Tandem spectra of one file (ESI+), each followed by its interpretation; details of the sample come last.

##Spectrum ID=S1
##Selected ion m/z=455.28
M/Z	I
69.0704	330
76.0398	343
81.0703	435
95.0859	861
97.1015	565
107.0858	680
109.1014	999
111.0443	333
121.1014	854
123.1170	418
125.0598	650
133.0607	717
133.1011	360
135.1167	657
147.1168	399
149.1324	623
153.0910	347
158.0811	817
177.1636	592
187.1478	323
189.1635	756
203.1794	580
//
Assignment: By mass alone: 158.0811 C7H12NO3+, 149.1324 C11H17+, 147.1168 C11H15+, 135.1167 C10H15+, 133.1011 C10H13+, 125.0598 C7H9O2+, 123.1170 C9H15+, 111.0443 C6H7O2+, 109.1014 C8H13+, 107.0858 C8H11+, 97.1015 C7H13+, 95.0859 C7H11+, 81.0703 C6H9+, 76.0398 C2H6NO2+, 69.0704 C5H9+. Observed at 244 s.

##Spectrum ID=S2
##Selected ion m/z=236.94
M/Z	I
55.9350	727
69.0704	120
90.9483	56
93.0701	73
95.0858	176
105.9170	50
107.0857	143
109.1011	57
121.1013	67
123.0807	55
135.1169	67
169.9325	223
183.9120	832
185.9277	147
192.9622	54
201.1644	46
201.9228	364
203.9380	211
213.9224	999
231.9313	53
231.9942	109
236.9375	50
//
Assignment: Likely inorganic or metal-containing ion. (p = 0.80). Observed at 241 s.

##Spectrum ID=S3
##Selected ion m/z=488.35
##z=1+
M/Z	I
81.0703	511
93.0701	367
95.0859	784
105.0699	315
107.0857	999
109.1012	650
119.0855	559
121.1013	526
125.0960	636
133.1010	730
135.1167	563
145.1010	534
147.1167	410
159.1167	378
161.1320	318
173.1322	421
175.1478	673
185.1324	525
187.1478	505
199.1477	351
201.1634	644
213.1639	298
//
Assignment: By mass alone: 159.1167 C12H15+, 147.1167 C11H15+, 145.1010 C11H13+, 135.1167 C10H15+, 133.1010 C10H13+, 125.0960 C8H13O+, 119.0855 C9H11+, 109.1012 C8H13+, 107.0857 C8H11+, 105.0699 C8H9+, 95.0859 C7H11+, 93.0701 C7H9+, 81.0703 C6H9+. Observed at 247 s.

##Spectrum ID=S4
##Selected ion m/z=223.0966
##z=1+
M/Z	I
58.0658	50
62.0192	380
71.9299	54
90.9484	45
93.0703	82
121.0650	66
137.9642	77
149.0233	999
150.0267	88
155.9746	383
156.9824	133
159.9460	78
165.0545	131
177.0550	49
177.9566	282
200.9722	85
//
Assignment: By mass alone: 121.0650 C8H9O+, 93.0703 C7H9+. Observed at 253 s.

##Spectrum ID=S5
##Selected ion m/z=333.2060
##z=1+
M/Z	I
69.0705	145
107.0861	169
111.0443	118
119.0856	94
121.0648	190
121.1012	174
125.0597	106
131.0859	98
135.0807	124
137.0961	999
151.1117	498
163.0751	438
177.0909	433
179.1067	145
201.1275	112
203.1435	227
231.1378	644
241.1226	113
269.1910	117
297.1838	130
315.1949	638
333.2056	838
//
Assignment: By mass alone: 151.1117 C10H15O+, 137.0961 C9H13O+, 135.0807 C9H11O+, 131.0859 C10H11+, 125.0597 C7H9O2+, 121.0648 C8H9O+, 119.0856 C9H11+, 111.0443 C6H7O2+, 107.0861 C8H11+, 69.0705 C5H9+. Observed at 251 s.

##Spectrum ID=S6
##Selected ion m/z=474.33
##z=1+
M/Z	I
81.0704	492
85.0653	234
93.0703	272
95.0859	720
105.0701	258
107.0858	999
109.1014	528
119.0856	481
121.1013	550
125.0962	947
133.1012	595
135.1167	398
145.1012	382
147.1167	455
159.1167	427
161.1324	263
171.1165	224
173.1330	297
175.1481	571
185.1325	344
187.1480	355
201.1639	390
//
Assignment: Ion C29H45O5+, likely [M+H]+ of C29H44O5; structure open. The selected precursor is its M+1 isotope peak. (p = 0.86). Observed at 250 s.

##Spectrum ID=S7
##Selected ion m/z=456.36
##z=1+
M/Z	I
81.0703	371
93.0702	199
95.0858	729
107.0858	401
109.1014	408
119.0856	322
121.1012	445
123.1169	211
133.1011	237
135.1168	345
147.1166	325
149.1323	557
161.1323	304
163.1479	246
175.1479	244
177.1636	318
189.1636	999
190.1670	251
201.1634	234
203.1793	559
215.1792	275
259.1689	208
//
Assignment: By mass alone: 163.1479 C12H19+, 161.1323 C12H17+, 149.1323 C11H17+, 147.1166 C11H15+, 135.1168 C10H15+, 133.1011 C10H13+, 123.1169 C9H15+, 119.0856 C9H11+, 109.1014 C8H13+, 107.0858 C8H11+, 95.0858 C7H11+, 93.0702 C7H9+, 81.0703 C6H9+. Observed at 242 s.

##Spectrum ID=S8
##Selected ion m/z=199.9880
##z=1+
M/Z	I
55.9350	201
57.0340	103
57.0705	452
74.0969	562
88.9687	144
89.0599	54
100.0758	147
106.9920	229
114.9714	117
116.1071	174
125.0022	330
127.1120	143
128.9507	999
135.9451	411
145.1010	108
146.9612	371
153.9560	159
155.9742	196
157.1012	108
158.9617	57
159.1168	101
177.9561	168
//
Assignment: Reads as iron adduct ion (FeC5H8N2O3+). (p = 0.96). Observed at 238 s.

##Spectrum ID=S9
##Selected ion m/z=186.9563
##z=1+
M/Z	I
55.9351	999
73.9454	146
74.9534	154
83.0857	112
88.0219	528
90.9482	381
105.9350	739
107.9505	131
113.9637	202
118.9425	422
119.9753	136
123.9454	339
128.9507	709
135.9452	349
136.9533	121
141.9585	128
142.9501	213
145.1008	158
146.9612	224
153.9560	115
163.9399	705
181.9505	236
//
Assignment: Likely inorganic or metal-containing ion. (p = 0.80). Observed at 241 s.

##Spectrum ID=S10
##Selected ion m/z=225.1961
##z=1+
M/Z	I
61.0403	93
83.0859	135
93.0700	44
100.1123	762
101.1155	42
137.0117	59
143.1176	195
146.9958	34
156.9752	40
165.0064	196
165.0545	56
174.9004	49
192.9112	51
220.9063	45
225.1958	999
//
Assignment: By mass alone: 100.1123 C6H14N+, 93.0700 C7H9+, 83.0859 C6H11+. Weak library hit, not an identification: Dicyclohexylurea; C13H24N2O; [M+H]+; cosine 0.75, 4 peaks. Observed at 239 s.

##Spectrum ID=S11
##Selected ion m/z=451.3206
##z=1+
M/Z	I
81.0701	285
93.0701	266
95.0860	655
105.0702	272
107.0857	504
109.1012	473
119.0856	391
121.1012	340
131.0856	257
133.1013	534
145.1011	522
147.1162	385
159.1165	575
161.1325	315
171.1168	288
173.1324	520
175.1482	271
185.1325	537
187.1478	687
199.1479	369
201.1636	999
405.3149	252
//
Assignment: By mass alone: 173.1324 C13H17+, 171.1168 C13H15+, 161.1325 C12H17+, 145.1011 C11H13+, 133.1013 C10H13+, 131.0856 C10H11+, 119.0856 C9H11+, 109.1012 C8H13+, 107.0857 C8H11+, 105.0702 C8H9+, 95.0860 C7H11+, 93.0701 C7H9+, 81.0701 C6H9+. Observed at 247 s.

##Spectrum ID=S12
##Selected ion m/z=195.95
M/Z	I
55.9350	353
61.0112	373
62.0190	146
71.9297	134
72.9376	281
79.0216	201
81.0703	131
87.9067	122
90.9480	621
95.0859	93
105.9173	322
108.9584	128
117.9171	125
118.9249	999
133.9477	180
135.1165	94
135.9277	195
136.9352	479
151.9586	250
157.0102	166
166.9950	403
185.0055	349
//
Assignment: Likely inorganic or metal-containing ion. (p = 0.80). Observed at 240 s.

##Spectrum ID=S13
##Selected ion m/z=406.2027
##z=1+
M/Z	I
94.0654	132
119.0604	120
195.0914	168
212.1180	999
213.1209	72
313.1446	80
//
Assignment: By mass alone: 119.0604 C7H7N2+, 94.0654 C6H8N+. Observed at 248 s.

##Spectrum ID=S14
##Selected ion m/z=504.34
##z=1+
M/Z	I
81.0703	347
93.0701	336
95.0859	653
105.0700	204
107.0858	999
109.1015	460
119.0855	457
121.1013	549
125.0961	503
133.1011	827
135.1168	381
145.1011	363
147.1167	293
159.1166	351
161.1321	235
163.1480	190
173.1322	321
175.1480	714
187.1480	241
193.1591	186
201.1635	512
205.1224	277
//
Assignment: Ion formula probably C30H47O6+. The selected precursor is its M+1 isotope peak. (p = 0.90). Observed at 243 s.

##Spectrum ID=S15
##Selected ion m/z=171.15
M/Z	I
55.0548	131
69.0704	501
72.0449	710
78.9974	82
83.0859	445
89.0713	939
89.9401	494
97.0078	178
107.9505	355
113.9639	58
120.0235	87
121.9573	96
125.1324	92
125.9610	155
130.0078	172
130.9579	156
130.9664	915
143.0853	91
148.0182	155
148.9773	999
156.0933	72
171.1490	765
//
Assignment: By mass alone: 125.1324 C9H17+, 89.0713 C3H9N2O+, 83.0859 C6H11+, 72.0449 C3H6NO+, 69.0704 C5H9+, 55.0548 C4H7+. Observed at 246 s.

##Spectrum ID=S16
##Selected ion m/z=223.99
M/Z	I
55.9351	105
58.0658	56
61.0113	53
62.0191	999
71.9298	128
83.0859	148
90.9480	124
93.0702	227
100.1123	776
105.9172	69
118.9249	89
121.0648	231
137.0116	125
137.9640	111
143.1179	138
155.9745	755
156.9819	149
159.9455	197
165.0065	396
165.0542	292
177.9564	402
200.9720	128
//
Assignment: Likely inorganic or metal-containing ion. A better scan would help confirm this. (p = 0.78). Observed at 240 s.

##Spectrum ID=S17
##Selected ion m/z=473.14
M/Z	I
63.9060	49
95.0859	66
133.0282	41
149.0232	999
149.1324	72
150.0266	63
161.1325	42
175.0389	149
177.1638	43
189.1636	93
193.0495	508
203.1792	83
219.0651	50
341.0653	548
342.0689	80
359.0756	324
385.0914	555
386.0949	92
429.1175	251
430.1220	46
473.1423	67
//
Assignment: By mass alone: 149.1324 C11H17+, 149.0232 C8H5O3+, 95.0859 C7H11+. Often a marker: 149.0232 (phthalate); isomers are possible. Observed at 242 s.

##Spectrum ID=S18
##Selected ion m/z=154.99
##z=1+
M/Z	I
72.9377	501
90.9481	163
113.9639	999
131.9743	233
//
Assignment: Likely inorganic or metal-containing ion. (p = 0.80). Observed at 251 s.

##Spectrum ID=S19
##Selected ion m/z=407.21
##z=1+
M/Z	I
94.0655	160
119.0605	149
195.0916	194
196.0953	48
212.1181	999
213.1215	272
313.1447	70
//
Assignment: By mass alone: 119.0605 C7H7N2+, 94.0655 C6H8N+. Observed at 249 s.

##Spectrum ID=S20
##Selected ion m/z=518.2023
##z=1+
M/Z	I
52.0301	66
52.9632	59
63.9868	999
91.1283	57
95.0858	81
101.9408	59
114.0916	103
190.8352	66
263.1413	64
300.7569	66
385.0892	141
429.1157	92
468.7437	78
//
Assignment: By mass alone: 114.0916 C6H12NO+, 95.0858 C7H11+. Observed at 242 s.

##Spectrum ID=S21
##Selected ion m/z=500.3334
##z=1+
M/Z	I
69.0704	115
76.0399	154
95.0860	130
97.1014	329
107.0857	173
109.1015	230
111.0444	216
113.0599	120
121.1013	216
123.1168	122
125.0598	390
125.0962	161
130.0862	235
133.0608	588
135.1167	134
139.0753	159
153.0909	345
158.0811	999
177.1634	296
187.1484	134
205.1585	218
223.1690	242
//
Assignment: By mass alone: 158.0811 C7H12NO3+, 135.1167 C10H15+, 130.0862 C6H12NO2+, 125.0962 C8H13O+, 125.0598 C7H9O2+, 123.1168 C9H15+, 113.0599 C6H9O2+, 111.0444 C6H7O2+, 109.1015 C8H13+, 107.0857 C8H11+, 97.1014 C7H13+, 95.0860 C7H11+, 76.0399 C2H6NO2+, 69.0704 C5H9+. Observed at 244 s.

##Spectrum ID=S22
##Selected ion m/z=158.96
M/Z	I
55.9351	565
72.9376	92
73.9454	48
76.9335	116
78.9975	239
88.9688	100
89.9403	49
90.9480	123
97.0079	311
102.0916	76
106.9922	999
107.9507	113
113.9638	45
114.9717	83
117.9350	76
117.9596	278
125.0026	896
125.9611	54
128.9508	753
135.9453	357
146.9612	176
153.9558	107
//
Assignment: Likely inorganic or metal-containing ion. (p = 0.80). Observed at 252 s.

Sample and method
Organism: Euphorbiaceae
MS platform: Q-Exactive Plus
Preparation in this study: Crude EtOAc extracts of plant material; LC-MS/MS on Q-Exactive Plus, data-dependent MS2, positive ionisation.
Extract: ethyl acetate
Material: plant crude extract
Setting: New Caledonia
Method: Q-Exactive Plus, ddMS2, positive mode
Title: New Caledonian Euphorbiaceae part2
